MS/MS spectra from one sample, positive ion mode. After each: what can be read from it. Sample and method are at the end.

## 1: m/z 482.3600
86.097:12[C5H12N+] 104.107:69[C5H14NO+] 125.000:21[C2H6O4P+] 129.048:4 166.063:5[C5H13NO3P+] 168.079:7[C5H15NO3P+] 184.074:37[C5H15NO4P+] 263.140:5[C12H24O4P+] 339.288:9[C21H39O3+] 480.285:31 480.344:10 482.361:100[C24H53NO6P+ precursor]
Which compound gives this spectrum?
Tentatively the lipid LPC O-16:0 (C24H52NO6P, [M+H]+). (p = 0.60). Eluted at 10.0 min.

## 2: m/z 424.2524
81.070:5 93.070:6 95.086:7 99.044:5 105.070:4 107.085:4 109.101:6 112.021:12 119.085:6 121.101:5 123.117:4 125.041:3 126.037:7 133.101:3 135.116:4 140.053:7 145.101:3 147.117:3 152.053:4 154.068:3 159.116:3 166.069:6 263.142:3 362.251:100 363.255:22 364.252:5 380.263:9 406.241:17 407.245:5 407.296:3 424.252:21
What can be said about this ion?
Tentative formulas, best first: C23H38NO4S+ 0.33. Losses from the precursor: H2O to 406.241. Small ions: 121.101 C9H13+, 119.085 C9H11+, 109.101 C8H13+, 95.086 C7H11+, 93.070 C7H9+, 81.070 C6H9+. Eluted at 10.0 min.

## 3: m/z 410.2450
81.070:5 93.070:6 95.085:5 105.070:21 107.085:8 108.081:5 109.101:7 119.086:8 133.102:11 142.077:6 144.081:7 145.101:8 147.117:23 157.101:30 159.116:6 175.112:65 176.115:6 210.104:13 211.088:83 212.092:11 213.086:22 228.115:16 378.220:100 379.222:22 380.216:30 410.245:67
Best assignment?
Losses from the precursor: CH4O to 378.220. Small ions: 159.116 C12H15+, 157.101 C12H13+, 147.117 C11H15+, 145.101 C11H13+, 144.081 C10H10N+, 119.086 C9H11+, 109.101 C8H13+, 108.081 C7H10N+, 107.085 C8H11+, 105.070 C8H9+, 95.085 C7H11+, 93.070 C7H9+, 81.070 C6H9+. Eluted at 9.8 min.

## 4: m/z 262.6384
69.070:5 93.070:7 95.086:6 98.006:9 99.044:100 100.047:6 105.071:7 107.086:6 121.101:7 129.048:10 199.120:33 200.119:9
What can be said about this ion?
No confident match or formula. Eluted at 9.9 min.

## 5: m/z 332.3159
74.060:23[C3H8NO+] 93.070:4[C7H9+] 95.086:6[C7H11+] 105.070:6[C8H9+] 121.101:4[C9H13+] 123.081:5[C8H11O+] 296.296:4[C19H38NO+ (loss of 2 H2O)] 314.305:9[C19H40NO2+ (loss of H2O)] 330.300:28 332.316:100[C19H42NO3+ precursor]
Which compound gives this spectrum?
Tentative composition C19H42NO3+. (p = 0.89). Eluted at 10.0 min.
Ranked candidates for C19H41NO3 [M+H]+: 2-(methylamino)octadecane-1,3,4-triol, CCCCCCCCCCCCCCC(O)C(O)C(CO)NC 0.14; not listed 0.86

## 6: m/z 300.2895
81.070:7[C6H9+] 93.070:7[C7H9+] 95.085:10[C7H11+] 99.044:8[C5H7O2+] 105.070:5[C8H9+] 106.065:8 107.073:6 109.101:9[C8H13+] 119.085:8[C9H11+] 121.101:7[C9H13+] 145.101:8 171.118:5 239.179:7 252.269:6[C17H34N+ (loss of CH4O2)] 282.279:100[C18H36NO+ (loss of H2O)] 283.204:5 283.283:19 284.293:7 298.253:39
Best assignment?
Likely formula C18H37NO2 ([M+H]+, ion C18H38NO2+). (p = 0.88). Eluted at 9.7 min.

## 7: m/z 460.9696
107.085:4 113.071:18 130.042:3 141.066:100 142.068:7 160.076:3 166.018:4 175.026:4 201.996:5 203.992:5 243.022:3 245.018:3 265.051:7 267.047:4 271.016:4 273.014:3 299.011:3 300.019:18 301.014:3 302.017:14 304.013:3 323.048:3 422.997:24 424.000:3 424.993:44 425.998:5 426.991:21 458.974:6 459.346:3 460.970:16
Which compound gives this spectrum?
Losses from the precursor: HCl to 424.993. Small ions: 141.066 C6H9N2O2+, 113.071 C5H9N2O+. Eluted at 9.8 min.

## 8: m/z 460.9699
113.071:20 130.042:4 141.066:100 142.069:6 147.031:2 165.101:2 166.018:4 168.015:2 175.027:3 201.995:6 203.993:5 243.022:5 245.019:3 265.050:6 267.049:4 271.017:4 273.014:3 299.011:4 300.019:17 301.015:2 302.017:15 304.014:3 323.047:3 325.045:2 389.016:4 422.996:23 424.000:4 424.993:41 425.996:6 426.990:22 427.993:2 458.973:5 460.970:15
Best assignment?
Losses from the precursor: HCl to 424.993. Small ions: 141.066 C6H9N2O2+, 113.071 C5H9N2O+. Eluted at 9.8 min.

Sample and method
Sample origin: Callyspongia (sponge)
Preparation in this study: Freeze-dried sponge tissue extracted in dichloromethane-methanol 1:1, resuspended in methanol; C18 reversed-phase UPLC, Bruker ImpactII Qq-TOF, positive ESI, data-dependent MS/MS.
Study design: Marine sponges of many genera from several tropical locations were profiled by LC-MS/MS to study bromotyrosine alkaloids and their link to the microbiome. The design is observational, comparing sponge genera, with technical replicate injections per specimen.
This injection: material: frozen sponge tissue; method: C18 reversed phase, positive ESI, Bruker ImpactII Qq-TOF; extract: dichloromethane-methanol (1:1); setting: Solomon Islands
Dataset: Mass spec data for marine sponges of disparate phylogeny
Tags: Marine sponge, Natural products
